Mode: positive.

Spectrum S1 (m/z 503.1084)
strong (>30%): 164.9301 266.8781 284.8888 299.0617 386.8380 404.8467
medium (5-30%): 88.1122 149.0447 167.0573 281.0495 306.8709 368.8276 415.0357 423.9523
Low-mass fragments fit 149.0447 C5H9O5+, 88.1122 C5H14N+. Formula: undetermined. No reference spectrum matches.

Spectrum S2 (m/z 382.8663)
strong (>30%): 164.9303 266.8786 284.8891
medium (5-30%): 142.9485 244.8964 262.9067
Likely inorganic or metal-containing ion. (p = 0.80).

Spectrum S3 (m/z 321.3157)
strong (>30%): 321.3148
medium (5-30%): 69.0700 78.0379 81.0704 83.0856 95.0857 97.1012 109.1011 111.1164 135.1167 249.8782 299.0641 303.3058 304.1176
Tentatively the lipid FA 22:1 (C22H42O2, [M+H-H2O]+). (p = 0.50).
Annotated peaks: 69.0700: C5H9+; 81.0704: C6H9+; 83.0856: C6H11+; 95.0857: C7H11+; 97.1012: C7H13+; 109.1011: C8H13+; 111.1164: C8H15+; 135.1167: C10H15+; 303.3058: C22H39+; 321.3148: C22H41O+ (precursor)

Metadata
Sample origin: Homo sapiens
MS platform: Thermo Q Exactive Orbitrap
Method: positive polarity, reversed-phase C18
Material: LNCaP AI cells
Extract: butanol-methanol (1:1)
Sample: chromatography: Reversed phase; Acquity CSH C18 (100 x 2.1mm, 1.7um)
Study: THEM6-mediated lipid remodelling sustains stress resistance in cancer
